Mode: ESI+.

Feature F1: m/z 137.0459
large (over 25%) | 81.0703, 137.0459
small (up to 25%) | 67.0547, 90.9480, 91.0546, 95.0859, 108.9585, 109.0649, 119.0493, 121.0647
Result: C5H5N4O+; most likely C5H4N4O as [M+H]+. No structure assigned. RT = 1.8 min

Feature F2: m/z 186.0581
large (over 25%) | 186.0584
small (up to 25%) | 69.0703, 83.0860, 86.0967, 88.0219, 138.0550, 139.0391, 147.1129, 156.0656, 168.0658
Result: Neutral losses: CH4S to 138.0550. Low-mass fragments fit 138.0550 C7H8NO2+, 83.0860 C6H11+, 69.0703 C5H9+. No formula scored well. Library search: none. RT = 1.8 min

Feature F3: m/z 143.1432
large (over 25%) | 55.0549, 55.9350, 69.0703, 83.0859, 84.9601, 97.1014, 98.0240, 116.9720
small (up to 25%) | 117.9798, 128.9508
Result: C9H19O+; most likely C9H18O as [M+H]+. No structure assigned. Some main peaks are unassigned, so the spectrum may be mixed. RT = 1.8 min

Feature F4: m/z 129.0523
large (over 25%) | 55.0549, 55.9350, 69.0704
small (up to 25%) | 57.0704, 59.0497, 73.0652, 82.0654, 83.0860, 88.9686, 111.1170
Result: Best ion formula, uncertain: C4H10NaO3+. This spectrum alone may not be enough to confirm it. Some main peaks are unassigned, so the spectrum may be mixed. RT = 1.7 min

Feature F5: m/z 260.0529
large (over 25%) | 88.0396 [C3H6NO2+], 98.9844 [H4O4P+], 106.0500 [C3H8NO3+], 109.0286 [C6H5O2+], 173.0210 [C3H10O6P+]
small (up to 25%) | 60.0450 [C2H6NO+], 81.0339 [C5H5O+], 86.0969 [C5H12N+], 181.0710, 242.0420 [C6H13NO7P+]
Result: [M+H]+ of C6H14NO8P, probably glycero-3-phosphoserine, NC(COP(=O)(O)OCC(O)CO)C(=O)O. Class: Glycerophospholipids. Confidence 0.75. RT = 1.8 min.
Chance of each structure for C6H14NO8P [M+H]+: glycero-3-phosphoserine, NC(COP(=O)(O)OCC(O)CO)C(=O)O 0.75; NC(COP(=O)(O)OC(CO)CO)C(=O)O 0.04; other 0.21

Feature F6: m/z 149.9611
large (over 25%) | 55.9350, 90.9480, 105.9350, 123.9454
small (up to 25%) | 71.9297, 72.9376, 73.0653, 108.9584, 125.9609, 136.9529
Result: Reads as inorganic or metal-containing ion. Confidence 0.80. RT = 1.8 min

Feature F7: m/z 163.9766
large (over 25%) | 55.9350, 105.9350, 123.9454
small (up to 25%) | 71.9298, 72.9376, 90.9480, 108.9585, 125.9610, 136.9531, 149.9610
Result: Reads as inorganic or metal-containing ion. Confidence 0.80. RT = 1.8 min

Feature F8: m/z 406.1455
large (over 25%) | 130.0499 [C5H8NO3+], 148.0605 [C5H10NO4+], 277.1032 [C10H17N2O7+]
small (up to 25%) | 84.0448 [C4H6NO+], 102.0550 [C4H8NO2+], 214.0711 [C9H12NO5+], 259.0918, 260.0769 [C10H14NO7+], 335.1736, 406.1466 [C15H24N3O10+ precursor]
Result: Tentatively H-gamma-Glu-gamma-Glu-Glu-OH, NC(CCC(=O)NC(CCC(=O)NC(CCC(=O)O)C(=O)O)C(=O)O)C(=O)O (C15H23N3O10, [M+H]+). Class: Carboxylic acids and derivatives. Confidence 0.56. RT = 1.8 min.
Chance of each structure for C15H23N3O10 [M+H]+: H-gamma-Glu-gamma-Glu-Glu-OH, NC(CCC(=O)NC(CCC(=O)NC(CCC(=O)O)C(=O)O)C(=O)O)C(=O)O 0.56; H-Glu-Glu-Glu-OH, NC(CCC(=O)O)C(=O)NC(CCC(=O)O)C(=O)NC(CCC(=O)O)C(=O)O 0.06; NC(CCC(=O)NC(CCC(=O)O)C(=O)NC(CCC(=O)O)C(=O)O)C(=O)O 0.05; NC(CCC(=O)O)C(=O)NC(CCC(=O)NC(CCC(=O)O)C(=O)O)C(=O)O 0.03; other 0.30

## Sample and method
Species: Pavona decussata
MS platform: ThermoTM Q-ExactiveTM mass spectrometer
Preparation in this study: Coral metabolite extracts analysed by UPLC coupled to quadrupole-Orbitrap mass spectrometry (Q Exactive).
Material: coral
Dataset: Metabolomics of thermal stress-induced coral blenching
